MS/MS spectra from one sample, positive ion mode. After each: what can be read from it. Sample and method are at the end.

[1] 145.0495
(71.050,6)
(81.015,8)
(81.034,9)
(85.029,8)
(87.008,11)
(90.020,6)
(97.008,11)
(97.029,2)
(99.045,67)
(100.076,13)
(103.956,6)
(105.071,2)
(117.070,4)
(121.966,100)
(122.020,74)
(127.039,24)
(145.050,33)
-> Composition C6H9O4+; not identified further. Much of the strong signal is not assigned to this ion. RT = 568 s

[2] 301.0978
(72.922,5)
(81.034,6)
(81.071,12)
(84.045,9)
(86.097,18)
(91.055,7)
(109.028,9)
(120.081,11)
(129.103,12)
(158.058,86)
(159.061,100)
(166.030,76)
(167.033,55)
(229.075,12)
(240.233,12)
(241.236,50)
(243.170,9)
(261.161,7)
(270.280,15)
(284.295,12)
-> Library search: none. No confident formula. Fragments with one fitting formula: 129.103 C6H13N2O+, 120.081 C8H10N+, 109.028 C6H5O2+, 91.055 C7H7+, 86.097 C5H12N+, 84.045 C4H6NO+, 81.071 C6H9+, 81.034 C5H5O+. Commonly read as 86.097 (leucine or isoleucine immonium), though other structures fit. RT = 568 s

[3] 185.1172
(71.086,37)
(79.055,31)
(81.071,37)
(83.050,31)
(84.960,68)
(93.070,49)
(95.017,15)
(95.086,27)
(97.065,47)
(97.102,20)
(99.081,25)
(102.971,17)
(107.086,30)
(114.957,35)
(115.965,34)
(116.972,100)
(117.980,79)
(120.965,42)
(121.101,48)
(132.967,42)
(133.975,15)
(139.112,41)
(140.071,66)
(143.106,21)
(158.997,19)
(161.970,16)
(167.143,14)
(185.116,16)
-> Composition C10H17O3+; not identified further. Much of the strong signal is not assigned to this ion. RT = 568 s

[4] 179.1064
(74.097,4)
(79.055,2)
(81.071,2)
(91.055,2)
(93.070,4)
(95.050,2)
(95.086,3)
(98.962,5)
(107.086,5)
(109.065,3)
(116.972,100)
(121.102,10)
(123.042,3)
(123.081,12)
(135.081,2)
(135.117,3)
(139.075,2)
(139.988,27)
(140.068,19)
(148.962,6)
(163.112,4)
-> Composition C11H15O2+; not identified further. Much of the strong signal is not assigned to this ion. RT = 569 s

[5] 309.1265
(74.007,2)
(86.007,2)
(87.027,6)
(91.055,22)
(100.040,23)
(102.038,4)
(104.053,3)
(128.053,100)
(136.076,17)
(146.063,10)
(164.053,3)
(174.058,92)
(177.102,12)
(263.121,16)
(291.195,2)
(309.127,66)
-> Likely benzylpenilloic acid, CC1(C)SC(CNC(=O)Cc2ccccc2)NC1C(=O)O (C15H20N2O3S, [M+H]+). Class: Carboxylic acids and derivatives. Confidence 0.78. RT = 569 s.
Assigned peaks: 87.027 C4H7S+; 91.055 C7H7+ benzyl/tropylium; 100.040 C4H6NO2+; 102.038 C4H8NS+; 128.053 C6H10NS+; 136.076 C8H10NO+; 146.063 C6H12NOS+; 174.058 C7H12NO2S+; 177.102 C10H13N2O+; 263.121 C14H19N2OS+ (loss of CH2O2); 309.127 C15H21N2O3S+ (precursor)
Candidates for C15H20N2O3S [M+H]+, with the chance of each: benzylpenilloic acid, CC1(C)SC(CNC(=O)Cc2ccccc2)NC1C(=O)O: 0.78; none of these: 0.22

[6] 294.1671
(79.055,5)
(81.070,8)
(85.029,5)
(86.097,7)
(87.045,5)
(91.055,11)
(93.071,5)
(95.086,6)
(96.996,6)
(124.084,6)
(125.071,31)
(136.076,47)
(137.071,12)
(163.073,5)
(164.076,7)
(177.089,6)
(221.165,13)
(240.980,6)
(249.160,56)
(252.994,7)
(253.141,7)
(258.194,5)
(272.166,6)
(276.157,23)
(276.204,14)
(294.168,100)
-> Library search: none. No confident formula. Mass differences fit H2O to 276.157. Fragments with one fitting formula: 91.055 C7H7+, 87.045 C4H7O2+, 86.097 C5H12N+, 81.070 C6H9+. Commonly read as 91.055 (benzyl or tropylium), though other structures fit. RT = 572 s

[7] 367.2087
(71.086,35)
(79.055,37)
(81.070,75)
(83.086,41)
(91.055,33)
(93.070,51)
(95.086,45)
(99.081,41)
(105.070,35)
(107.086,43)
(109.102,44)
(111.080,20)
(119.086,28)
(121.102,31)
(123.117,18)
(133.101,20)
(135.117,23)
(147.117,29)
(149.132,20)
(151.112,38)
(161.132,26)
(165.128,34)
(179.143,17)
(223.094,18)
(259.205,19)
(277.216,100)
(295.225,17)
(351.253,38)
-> Tentative composition C18H32NaO6+. This spectrum alone may not be enough to confirm it. Confidence 0.69. RT = 573 s.
Assigned peaks: 71.086 C5H11+; 79.055 C6H7+; 81.070 C6H9+; 83.086 C6H11+; 91.055 C7H7+; 93.070 C7H9+; 95.086 C7H11+; 99.081 C6H11O+; 105.070 C8H9+; 107.086 C8H11+; 109.102 C8H13+; 111.080 C7H11O+; 119.086 C9H11+; 121.102 C9H13+; 123.117 C9H15+; 133.101 C10H13+; 135.117 C10H15+; 147.117 C11H15+; 149.132 C11H17+; 151.112 C10H15O+; 161.132 C12H17+; 165.128 C11H17O+; 179.143 C12H19O+; 223.094 C10H16NaO4+; 295.225 C16H32NaO3+ (loss of C2O3)

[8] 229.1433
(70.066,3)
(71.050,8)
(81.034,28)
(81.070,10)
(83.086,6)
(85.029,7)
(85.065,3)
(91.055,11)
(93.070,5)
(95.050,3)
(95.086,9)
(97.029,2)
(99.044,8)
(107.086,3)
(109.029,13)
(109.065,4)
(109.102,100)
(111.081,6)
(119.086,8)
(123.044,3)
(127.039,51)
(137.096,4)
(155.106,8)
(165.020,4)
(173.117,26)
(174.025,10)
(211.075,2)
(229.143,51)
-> Likely formula C12H20O4 ([M+H]+, ion C12H21O4+). Confidence 0.86. RT = 575 s.
Assigned peaks: 71.050 C4H7O+; 81.034 C5H5O+; 81.070 C6H9+; 83.086 C6H11+; 85.029 C4H5O2+; 91.055 C7H7+; 93.070 C7H9+; 95.086 C7H11+; 99.044 C5H7O2+; 109.029 C6H5O2+; 109.065 C7H9O+; 109.102 C8H13+; 111.081 C7H11O+; 119.086 C9H11+; 127.039 C6H7O3+; 137.096 C9H13O+ (loss of C3H8O3); 173.117 C9H17O3+ (loss of C3H4O); 229.143 C12H21O4+ (precursor)

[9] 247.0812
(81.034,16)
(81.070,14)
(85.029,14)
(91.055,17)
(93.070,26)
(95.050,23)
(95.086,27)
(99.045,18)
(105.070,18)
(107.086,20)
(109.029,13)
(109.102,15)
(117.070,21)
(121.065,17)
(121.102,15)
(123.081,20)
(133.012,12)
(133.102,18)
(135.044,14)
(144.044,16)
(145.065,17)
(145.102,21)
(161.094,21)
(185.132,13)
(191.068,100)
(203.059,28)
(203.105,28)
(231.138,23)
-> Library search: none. No confident formula. Mass differences fit C6H10O5 to 85.029. Fragments with one fitting formula: 121.102 C9H13+, 109.102 C8H13+, 109.029 C6H5O2+, 107.086 C8H11+, 99.045 C5H7O2+, 95.050 C6H7O+, 91.055 C7H7+, 81.070 C6H9+, 81.034 C5H5O+. Commonly read as 91.055 (benzyl or tropylium), though other structures fit. RT = 577 s

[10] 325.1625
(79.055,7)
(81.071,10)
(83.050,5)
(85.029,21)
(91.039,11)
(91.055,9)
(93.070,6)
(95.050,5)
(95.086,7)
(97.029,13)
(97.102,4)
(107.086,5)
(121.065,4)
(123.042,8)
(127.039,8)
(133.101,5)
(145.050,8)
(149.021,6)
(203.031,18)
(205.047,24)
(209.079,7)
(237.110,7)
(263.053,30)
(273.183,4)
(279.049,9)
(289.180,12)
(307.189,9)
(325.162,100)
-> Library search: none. No confident formula. Fragments with one fitting formula: 133.101 C10H13+, 127.039 C6H7O3+, 121.065 C8H9O+, 107.086 C8H11+, 97.102 C7H13+, 97.029 C5H5O2+, 95.086 C7H11+, 95.050 C6H7O+, 93.070 C7H9+, 91.055 C7H7+, 91.039 C3H7O3+, 85.029 C4H5O2+, 83.050 C5H7O+, 81.071 C6H9+, 79.055 C6H7+. Commonly read as 91.055 (benzyl or tropylium), though other structures fit. RT = 579 s

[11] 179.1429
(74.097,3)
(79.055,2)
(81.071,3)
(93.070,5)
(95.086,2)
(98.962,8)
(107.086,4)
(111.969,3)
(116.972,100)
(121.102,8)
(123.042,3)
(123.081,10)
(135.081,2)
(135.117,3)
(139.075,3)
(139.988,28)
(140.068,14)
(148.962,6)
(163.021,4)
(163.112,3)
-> Composition C12H19O+; not identified further. This scan alone may not settle the call. Much of the strong signal is not assigned to this ion. RT = 583 s

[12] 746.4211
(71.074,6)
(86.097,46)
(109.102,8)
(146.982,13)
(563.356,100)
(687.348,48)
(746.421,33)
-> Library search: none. Candidate ion formulas, none certain: C35H66NNaO12P+ 0.23. Fragments with one fitting formula: 109.102 C8H13+, 86.097 C5H12N+. RT = 585 s

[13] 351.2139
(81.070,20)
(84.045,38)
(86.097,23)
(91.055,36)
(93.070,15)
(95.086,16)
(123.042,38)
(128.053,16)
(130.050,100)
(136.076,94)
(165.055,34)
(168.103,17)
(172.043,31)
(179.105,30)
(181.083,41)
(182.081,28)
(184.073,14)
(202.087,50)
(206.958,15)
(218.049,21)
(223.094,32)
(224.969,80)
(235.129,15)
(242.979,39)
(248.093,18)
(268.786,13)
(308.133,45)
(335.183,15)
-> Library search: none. No confident formula. Fragments with one fitting formula: 136.076 C8H10NO+, 130.050 C5H8NO3+, 95.086 C7H11+, 93.070 C7H9+, 91.055 C7H7+, 86.097 C5H12N+, 84.045 C4H6NO+, 81.070 C6H9+. Commonly read as 136.076 (tyrosine immonium), 91.055 (benzyl or tropylium), 84.045 (glutamate or glutamine fragment), though other structures fit. RT = 586 s

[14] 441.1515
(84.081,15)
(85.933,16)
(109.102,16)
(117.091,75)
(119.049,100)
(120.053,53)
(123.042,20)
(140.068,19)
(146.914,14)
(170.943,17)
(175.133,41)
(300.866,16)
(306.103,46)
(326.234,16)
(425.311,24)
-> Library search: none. No confident formula. Fragments with one fitting formula: 117.091 C6H13O2+, 109.102 C8H13+, 84.081 C5H10N+. RT = 591 s

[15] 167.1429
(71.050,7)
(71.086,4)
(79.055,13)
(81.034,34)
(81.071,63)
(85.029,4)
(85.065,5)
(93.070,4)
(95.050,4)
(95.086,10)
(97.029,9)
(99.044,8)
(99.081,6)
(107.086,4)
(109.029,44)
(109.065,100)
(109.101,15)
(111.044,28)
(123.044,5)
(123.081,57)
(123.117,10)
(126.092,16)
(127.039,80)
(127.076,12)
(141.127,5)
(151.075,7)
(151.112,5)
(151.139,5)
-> Likely formula C11H18O ([M+H]+, ion C11H19O+). Confidence 0.79. RT = 592 s.
Assigned peaks: 71.050 C4H7O+ (loss of C7H12); 71.086 C5H11+ (loss of C6H8O); 79.055 C6H7+ (loss of C5H12O); 81.034 C5H5O+ (loss of C6H14); 81.071 C6H9+ (loss of C5H10O); 85.065 C5H9O+ (loss of C6H10); 95.050 C6H7O+ (loss of C5H12); 95.086 C7H11+ (loss of C4H8O); 99.081 C6H11O+ (loss of C5H8); 107.086 C8H11+ (loss of C3H8O); 109.065 C7H9O+ (loss of C4H10); 109.101 C8H13+ (loss of C3H6O); 123.081 C8H11O+ (loss of C3H8); 123.117 C9H15+ (loss of C2H4O); 141.127 C9H17O+ (loss of C2H2); 151.112 C10H15O+ (loss of CH4)
Candidates for C11H18O [M+H]+, with the chance of each: 2-(4-methylcyclohex-3-en-1-yl)but-3-en-2-ol, C=CC(C)(O)C1CC=C(C)CC1: 0.05; 3-[(1S)-4-methylcyclohex-3-en-1-yl]but-2-en-1-ol, CC1=CCC(C(C)=CCO)CC1: 0.04; Nopol, CC1(C)C2CC=C(CCO)C1C2: 0.04; none of these: 0.87

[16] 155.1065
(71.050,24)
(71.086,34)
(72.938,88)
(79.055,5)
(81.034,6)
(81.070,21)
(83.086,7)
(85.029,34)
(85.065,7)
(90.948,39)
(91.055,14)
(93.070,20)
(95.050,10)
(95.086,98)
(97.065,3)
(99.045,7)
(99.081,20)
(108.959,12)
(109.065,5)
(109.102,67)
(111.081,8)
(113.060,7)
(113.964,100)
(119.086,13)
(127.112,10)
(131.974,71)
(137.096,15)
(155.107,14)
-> Likely formula C9H14O2 ([M+H]+, ion C9H15O2+). Confidence 0.74. RT = 596 s.
Assigned peaks: 71.050 C4H7O+ (loss of C5H8O); 71.086 C5H11+ (loss of C4H4O2); 79.055 C6H7+ (loss of C3H8O2); 81.034 C5H5O+ (loss of C4H10O); 81.070 C6H9+ (loss of C3H6O2); 83.086 C6H11+ (loss of C3H4O2); 85.029 C4H5O2+ (loss of C5H10); 85.065 C5H9O+ (loss of C4H6O); 91.055 C7H7+ (loss of C2H8O2); 93.070 C7H9+ (loss of C2H6O2); 95.050 C6H7O+ (loss of C3H8O); 95.086 C7H11+ (loss of C2H4O2); 99.045 C5H7O2+ (loss of C4H8); 99.081 C6H11O+ (loss of C3H4O); 109.065 C7H9O+ (loss of C2H6O); 109.102 C8H13+ (loss of CH2O2); 111.081 C7H11O+ (loss of C2H4O); 113.060 C6H9O2+ (loss of C3H6); 119.086 C9H11+ (loss of 2 H2O); 127.112 C8H15O+ (loss of CO); 137.096 C9H13O+ (loss of H2O); 155.107 C9H15O2+ (precursor)

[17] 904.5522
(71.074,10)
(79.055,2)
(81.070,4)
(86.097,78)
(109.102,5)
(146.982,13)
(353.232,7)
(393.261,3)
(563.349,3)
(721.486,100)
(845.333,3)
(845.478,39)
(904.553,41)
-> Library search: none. No confident formula. Fragments with one fitting formula: 109.102 C8H13+, 86.097 C5H12N+. Commonly read as 86.097 (leucine or isoleucine immonium), though other structures fit. RT = 598 s

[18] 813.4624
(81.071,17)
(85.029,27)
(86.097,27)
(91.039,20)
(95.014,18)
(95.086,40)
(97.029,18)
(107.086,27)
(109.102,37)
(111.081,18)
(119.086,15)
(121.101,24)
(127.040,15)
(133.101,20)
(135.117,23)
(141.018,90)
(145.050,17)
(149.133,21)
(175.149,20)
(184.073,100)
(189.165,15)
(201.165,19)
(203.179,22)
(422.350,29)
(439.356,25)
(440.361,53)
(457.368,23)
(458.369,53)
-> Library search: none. No confident formula. Fragments with one fitting formula: 149.133 C11H17+, 145.050 C6H9O4+, 127.040 C6H7O3+, 121.101 C9H13+, 119.086 C9H11+, 111.081 C7H11O+, 109.102 C8H13+, 107.086 C8H11+, 97.029 C5H5O2+, 95.086 C7H11+, 91.039 C3H7O3+, 86.097 C5H12N+, 85.029 C4H5O2+. RT = 599 s

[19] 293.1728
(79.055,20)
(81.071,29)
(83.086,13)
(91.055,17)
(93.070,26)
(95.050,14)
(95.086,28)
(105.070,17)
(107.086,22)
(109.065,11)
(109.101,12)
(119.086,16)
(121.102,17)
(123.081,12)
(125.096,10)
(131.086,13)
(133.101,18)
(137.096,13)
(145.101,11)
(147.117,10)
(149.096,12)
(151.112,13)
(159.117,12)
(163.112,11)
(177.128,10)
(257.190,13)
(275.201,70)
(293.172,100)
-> Likely formula C15H26O4 ([M+Na]+, ion C15H26NaO4+). Confidence 0.73. RT = 602 s.
Assigned peaks: 79.055 C6H7+; 81.071 C6H9+; 83.086 C6H11+; 91.055 C7H7+; 93.070 C7H9+; 95.050 C6H7O+; 95.086 C7H11+; 105.070 C8H9+; 107.086 C8H11+; 109.065 C7H9O+; 109.101 C8H13+; 119.086 C9H11+; 121.102 C9H13+; 123.081 C8H11O+; 125.096 C8H13O+; 131.086 C10H11+; 133.101 C10H13+; 137.096 C9H13O+; 145.101 C11H13+; 147.117 C11H15+; 149.096 C10H13O+; 151.112 C10H15O+; 159.117 C12H15+; 163.112 C11H15O+; 177.128 C12H17O+; 293.172 C15H26NaO4+ (precursor)

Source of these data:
Source given for the study: Streptomyces
Instrument: Q Exactive
Data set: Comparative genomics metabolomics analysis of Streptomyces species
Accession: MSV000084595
